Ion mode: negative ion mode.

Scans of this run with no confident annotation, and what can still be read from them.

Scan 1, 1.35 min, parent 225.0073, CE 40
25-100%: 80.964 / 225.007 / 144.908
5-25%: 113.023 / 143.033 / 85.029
Fragments with one fitting formula: 113.023 C5H5O3-, 85.029 C4H5O2-. Possible markers: 113.023 (hexuronic acid or hexose fragment).

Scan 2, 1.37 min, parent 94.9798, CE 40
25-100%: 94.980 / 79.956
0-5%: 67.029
Tentatively Methanesulfonic acid, CS(=O)(=O)O or a related isomer (CH4O3S, [M-H]-).
Ranked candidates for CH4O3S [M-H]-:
Methanesulfonic acid, CS(=O)(=O)O, p=0.48
other, p=0.52

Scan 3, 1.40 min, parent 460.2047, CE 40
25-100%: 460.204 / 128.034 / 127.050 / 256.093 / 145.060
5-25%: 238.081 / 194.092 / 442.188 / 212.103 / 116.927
Fragments with one fitting formula: 128.034 C5H6NO3-.

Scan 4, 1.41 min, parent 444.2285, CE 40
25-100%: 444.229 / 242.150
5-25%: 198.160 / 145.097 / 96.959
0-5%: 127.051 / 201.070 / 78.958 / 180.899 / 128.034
Fragments with one fitting formula: 128.034 C5H6NO3-. Ranked ion formulas (unconfirmed): C27H30N3O3-, score 0.38.

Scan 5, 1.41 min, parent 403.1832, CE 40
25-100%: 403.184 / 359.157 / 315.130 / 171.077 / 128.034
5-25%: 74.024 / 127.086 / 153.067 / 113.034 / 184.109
Fragments with one fitting formula: 128.034 C5H6NO3-, 113.034 C4H5N2O2-, 74.024 C2H4NO2-. Possible markers: 74.024 (glycinate). Ranked ion formulas (unconfirmed): C16H27N4O8-, score 0.19.

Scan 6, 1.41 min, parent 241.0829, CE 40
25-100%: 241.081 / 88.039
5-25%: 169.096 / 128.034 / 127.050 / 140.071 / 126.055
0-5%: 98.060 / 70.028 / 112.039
Tentative composition C10H13N2O5-.
Annotated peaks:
241.081 C10H13N2O5- (precursor)
169.096 C8H13N2O2- (loss of C2O3)
140.071 C7H10NO2- (loss of C3H3NO3)
128.034 C5H6NO3- (loss of C5H7NO2)
127.050 C5H7N2O2- (loss of C5H6O3)
126.055 C6H8NO2- (loss of C4H5NO3)
112.039 C5H6NO2- (loss of C5H7NO3)
98.060 C5H8NO- (loss of C5H5NO4)
88.039 C3H6NO2- (loss of C7H7NO3)
70.028 C3H4NO- (loss of C7H9NO4)

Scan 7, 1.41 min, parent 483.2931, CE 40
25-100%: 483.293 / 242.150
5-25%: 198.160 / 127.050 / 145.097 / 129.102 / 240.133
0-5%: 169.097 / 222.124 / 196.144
Ranked ion formulas (unconfirmed): C25H43N2O5S-, score 0.10.

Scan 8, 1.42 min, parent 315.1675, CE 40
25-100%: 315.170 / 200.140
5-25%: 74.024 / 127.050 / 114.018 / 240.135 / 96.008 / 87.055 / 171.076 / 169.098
Precursor loses C2H5NO2 to 240.135. Fragments with one fitting formula: 114.018 C4H4NO3-, 96.008 C4H2NO2-, 87.055 C3H7N2O-, 74.024 C2H4NO2-. Possible markers: 74.024 (glycinate). Ranked ion formulas (unconfirmed): C13H23N4O5-, score 0.43.

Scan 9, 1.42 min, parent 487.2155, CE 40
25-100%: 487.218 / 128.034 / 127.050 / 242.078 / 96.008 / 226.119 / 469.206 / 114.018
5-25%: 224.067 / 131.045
Fragments with one fitting formula: 128.034 C5H6NO3-, 114.018 C4H4NO3-. Ranked ion formulas (unconfirmed): C24H31N4O7-, score 0.17.

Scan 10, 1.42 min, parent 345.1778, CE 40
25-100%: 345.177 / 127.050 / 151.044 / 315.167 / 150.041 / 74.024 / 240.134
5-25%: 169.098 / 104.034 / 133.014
Tentative composition C14H25N4O6-. This spectrum alone may not be enough to confirm it.
Annotated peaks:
345.177 C14H25N4O6- (precursor)
315.167 C13H23N4O5- (loss of CH2O)
169.098 C8H13N2O2- (loss of C6H12N2O4)
127.050 C5H7N2O2-
104.034 C3H6NO3-
74.024 C2H4NO2-
Ranked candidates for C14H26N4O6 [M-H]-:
Leu-Asn-Thr, CC(C)CC(N)C(=O)NC(CC(N)=O)C(=O)NC(C(=O)O)C(C)O, p=0.06
Ile-Asn-Thr, CCC(C)C(N)C(=O)NC(CC(N)=O)C(=O)NC(C(=O)O)C(C)O, p=0.04
other, p=0.90

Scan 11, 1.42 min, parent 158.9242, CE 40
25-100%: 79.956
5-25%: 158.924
Likely inorganic or metal-containing ion. This scan alone may not settle the call.

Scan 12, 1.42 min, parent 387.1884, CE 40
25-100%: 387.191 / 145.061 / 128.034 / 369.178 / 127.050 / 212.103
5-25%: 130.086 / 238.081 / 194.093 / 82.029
Fragments with one fitting formula: 128.034 C5H6NO3-.

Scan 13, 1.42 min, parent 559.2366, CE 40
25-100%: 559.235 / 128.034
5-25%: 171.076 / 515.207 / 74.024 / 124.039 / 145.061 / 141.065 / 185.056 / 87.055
Fragments with one fitting formula: 128.034 C5H6NO3-, 87.055 C3H7N2O-, 74.024 C2H4NO2-. Possible markers: 74.024 (glycinate).

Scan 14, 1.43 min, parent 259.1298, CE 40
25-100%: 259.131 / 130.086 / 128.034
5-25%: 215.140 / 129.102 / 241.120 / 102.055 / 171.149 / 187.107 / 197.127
Precursor loses CO2 to 215.140, C5H7NO3 to 130.086. Fragments with one fitting formula: 128.034 C5H6NO3-, 102.055 C4H8NO2-.

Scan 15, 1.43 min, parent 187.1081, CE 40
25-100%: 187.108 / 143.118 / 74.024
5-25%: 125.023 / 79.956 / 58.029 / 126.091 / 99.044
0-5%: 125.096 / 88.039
Ion formula C8H15N2O3-; adduct and structure open. This scan alone may not settle the call.
Annotated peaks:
187.108 C8H15N2O3- (precursor)
143.118 C7H15N2O- (loss of CO2)
126.091 C7H12NO- (loss of CH3NO2)
99.044 C5H7O2- (loss of C3H8N2O)
88.039 C3H6NO2- (loss of C5H9NO)
74.024 C2H4NO2- (loss of C6H11NO)
58.029 C2H4NO- (loss of C6H11NO2)

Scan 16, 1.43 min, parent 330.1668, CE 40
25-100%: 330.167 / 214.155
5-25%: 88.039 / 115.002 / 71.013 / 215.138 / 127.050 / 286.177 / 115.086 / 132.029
Ranked ion formulas (unconfirmed): C14H24N3O6-, score 0.81. Under C14H24N3O6-: peaks explained: 215.138 C10H19N2O3-, 214.155 C10H20N3O2-, 132.029 C4H6NO4-, 127.050 C5H7N2O2-, 115.086 C5H11N2O-, 115.002 C4H3O4-, 88.039 C3H6NO2-, 71.013 C3H3O2-.

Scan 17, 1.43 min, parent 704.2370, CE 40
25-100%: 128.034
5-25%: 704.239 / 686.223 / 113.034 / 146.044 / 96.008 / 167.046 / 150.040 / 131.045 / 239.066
Precursor loses H2O to 686.223. Fragments with one fitting formula: 128.034 C5H6NO3-, 113.034 C4H5N2O2-, 96.008 C4H2NO2-. Ranked ion formulas (unconfirmed): C38H34N5O9-, score 0.11.

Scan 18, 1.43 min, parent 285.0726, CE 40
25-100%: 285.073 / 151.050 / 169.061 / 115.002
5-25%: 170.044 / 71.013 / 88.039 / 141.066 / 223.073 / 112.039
Fragments with one fitting formula: 115.002 C4H3O4-, 88.039 C3H6NO2-, 71.013 C3H3O2-.

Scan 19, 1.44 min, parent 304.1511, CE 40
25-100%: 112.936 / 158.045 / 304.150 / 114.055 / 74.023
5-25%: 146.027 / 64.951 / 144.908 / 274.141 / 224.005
Tentative composition C12H22N3O6-. Another ion of the same compound would help confirm this. The spectrum may be mixed.

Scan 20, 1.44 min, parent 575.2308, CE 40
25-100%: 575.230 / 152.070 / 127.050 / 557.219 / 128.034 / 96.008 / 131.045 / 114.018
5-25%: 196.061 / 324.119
Precursor loses H2O to 557.219. Ranked ion formulas (unconfirmed): C21H39N2O16-, score 0.51; C27H35N4O10-, score 0.13. Under C21H39N2O16-: main product ions: 557.219 C21H37N2O15-, 196.061 C9H10NO4-, 152.070 C8H10NO2-, 131.045 C4H7N2O3-, 128.034 C5H6NO3-, 127.050 C5H7N2O2-, 114.018 C4H4NO3-, 96.008 C4H2NO2-.

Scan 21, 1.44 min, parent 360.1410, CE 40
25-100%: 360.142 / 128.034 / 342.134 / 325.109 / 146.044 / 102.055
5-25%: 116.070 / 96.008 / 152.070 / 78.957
Fragments with one fitting formula: 128.034 C5H6NO3-, 116.070 C5H10NO2-, 102.055 C4H8NO2-.

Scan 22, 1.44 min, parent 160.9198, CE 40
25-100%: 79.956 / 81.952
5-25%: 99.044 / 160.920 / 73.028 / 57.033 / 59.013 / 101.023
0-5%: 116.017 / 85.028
Possibly a dimer of the ion at 79.956. The spectrum may be mixed.

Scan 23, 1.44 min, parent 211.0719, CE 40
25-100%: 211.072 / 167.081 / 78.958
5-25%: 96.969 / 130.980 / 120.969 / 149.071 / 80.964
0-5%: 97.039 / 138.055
Ion formula C9H11N2O4-; adduct and structure open. Another ion of the same compound would help confirm this.

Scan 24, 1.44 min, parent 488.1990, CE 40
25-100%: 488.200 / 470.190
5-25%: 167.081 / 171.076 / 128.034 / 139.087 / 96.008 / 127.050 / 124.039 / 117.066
Fragments with one fitting formula: 128.034 C5H6NO3-, 96.008 C4H2NO2-. Ranked ion formulas (unconfirmed): C24H30N3O8-, score 0.10.

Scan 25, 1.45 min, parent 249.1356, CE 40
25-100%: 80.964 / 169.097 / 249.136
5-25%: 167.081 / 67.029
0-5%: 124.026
Likely formula C12H18N4O2 ([M-H]-, ion C12H17N4O2-). The spectrum may be mixed.

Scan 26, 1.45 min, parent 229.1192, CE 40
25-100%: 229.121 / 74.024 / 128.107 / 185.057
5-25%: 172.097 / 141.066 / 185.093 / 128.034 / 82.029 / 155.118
Precursor loses C2H2O3 to 155.118. Fragments with one fitting formula: 128.034 C5H6NO3-, 74.024 C2H4NO2-. Possible markers: 74.024 (glycinate).

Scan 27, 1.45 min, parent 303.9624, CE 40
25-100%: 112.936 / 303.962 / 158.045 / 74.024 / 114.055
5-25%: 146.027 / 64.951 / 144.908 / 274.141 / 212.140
Fragments with one fitting formula: 74.024 C2H4NO2-. Possible markers: 74.024 (glycinate). The spectrum may be mixed.

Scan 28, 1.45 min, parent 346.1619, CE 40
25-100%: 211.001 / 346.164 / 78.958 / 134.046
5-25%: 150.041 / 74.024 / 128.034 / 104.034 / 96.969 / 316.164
Fragments with one fitting formula: 128.034 C5H6NO3-, 104.034 C3H6NO3-, 74.024 C2H4NO2-. Possible markers: 74.024 (glycinate). The spectrum may be mixed.

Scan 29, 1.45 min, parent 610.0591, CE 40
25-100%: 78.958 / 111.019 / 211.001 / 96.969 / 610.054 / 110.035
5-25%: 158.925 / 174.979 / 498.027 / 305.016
Likely formula C18H23N5O15P2 ([M-H]-, ion C18H22N5O15P2-). Likely class: Pyrimidine nucleotides.
Annotated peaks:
610.054 C18H22N5O15P2- (precursor)
111.019 C4H3N2O2-
110.035 C4H4N3O-
96.969 H2O4P-
78.958 O3P-
Ranked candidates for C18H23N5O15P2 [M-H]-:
Nc1ccn(C2OC(COP(=O)(O)OC3C(COP(=O)=O)OC(n4ccc(=O)[nH]c4=O)C3O)C(O)C2O)c(=O)n1, p=0.31
Nc1ccn(C2OC3COP(=O)(O)OC4C(COP(=O)(O)OC3C2O)OC(n2ccc(=O)[nH]c2=O)C4O)c(=O)n1, p=0.22
other, p=0.47

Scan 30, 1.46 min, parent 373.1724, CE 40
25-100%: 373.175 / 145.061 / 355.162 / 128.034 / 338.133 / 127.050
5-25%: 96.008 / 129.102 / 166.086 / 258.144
Precursor loses H2O + NH3 to 338.133. Ranked ion formulas (unconfirmed): C15H25N4O7-, score 0.78. The first would be C15H26N4O7 as [M-H]-. Under C15H25N4O7-: fragment formulas: 355.162 C15H23N4O6-, 338.133 C15H20N3O6-, 258.144 C11H20N3O4-, 166.086 C9H12NO2-, 145.061 C5H9N2O3-, 129.102 C6H13N2O-, 128.034 C5H6NO3-, 127.050 C5H7N2O2-, 96.008 C4H2NO2-.
